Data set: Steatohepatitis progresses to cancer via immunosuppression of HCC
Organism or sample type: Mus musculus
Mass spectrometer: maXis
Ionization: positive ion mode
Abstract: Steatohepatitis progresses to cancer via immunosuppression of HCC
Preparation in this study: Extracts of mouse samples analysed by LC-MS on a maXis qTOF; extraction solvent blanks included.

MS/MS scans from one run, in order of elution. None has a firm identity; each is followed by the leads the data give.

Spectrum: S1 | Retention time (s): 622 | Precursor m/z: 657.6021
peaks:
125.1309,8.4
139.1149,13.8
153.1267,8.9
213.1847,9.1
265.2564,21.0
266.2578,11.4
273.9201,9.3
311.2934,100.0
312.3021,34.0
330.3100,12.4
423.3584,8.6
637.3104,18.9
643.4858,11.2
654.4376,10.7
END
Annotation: Tentative composition C40H81O6+. Confidence 0.71.
Peak assignments: 311.2934 C20H39O2+ | 213.1847 C13H25O2+ | 153.1267 C10H17O+

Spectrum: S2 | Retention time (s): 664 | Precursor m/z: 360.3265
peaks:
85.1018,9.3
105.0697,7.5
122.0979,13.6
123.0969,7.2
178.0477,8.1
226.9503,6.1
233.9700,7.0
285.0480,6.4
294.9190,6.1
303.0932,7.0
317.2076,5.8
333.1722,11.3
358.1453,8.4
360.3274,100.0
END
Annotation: Tentative composition C24H42NO+.

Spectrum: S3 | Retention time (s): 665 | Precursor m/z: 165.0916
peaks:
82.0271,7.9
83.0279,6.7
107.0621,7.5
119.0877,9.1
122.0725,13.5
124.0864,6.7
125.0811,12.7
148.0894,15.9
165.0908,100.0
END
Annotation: Ion C10H13O2+, likely [M+H]+ of C10H12O2; structure open.

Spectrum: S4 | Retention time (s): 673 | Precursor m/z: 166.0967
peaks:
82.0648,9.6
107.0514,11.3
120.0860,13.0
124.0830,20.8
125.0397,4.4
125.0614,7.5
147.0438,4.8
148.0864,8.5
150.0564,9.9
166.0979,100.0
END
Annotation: Tentative composition C8H12N3O+. This scan alone may not settle the call.

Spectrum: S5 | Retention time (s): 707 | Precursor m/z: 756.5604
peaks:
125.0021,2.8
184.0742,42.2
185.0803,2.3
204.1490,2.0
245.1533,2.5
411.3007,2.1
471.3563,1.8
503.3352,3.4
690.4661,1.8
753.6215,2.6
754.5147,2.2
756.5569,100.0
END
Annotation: Ion C42H79NO8P+, likely [M+H]+ of C42H78NO8P; structure open. This scan alone may not settle the call. Confidence 0.82.
Peak assignments: 756.5569 C42H79NO8P+ (precursor) | 411.3007 C24H44O3P+ | 245.1533 C16H21O2+ | 184.0742 C5H15NO4P+

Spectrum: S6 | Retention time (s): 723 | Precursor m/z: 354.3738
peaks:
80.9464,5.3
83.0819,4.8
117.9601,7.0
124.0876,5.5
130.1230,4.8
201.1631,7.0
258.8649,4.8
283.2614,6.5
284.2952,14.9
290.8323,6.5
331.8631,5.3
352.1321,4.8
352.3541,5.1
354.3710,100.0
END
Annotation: The ion is C23H48NO+. This scan alone may not settle the call.

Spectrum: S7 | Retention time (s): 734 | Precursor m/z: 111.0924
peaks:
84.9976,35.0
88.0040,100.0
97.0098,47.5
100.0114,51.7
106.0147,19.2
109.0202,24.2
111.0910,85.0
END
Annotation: Tentative composition C6H11N2+. This scan alone may not settle the call. Much of the strong signal is not assigned to this ion.

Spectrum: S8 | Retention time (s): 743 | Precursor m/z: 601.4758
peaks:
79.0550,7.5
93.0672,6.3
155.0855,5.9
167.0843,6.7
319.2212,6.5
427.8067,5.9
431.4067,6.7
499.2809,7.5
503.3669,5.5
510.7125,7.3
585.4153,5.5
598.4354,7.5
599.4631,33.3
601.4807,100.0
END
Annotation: Tentative composition C36H66NaO5+. This ion alone may not settle the call.
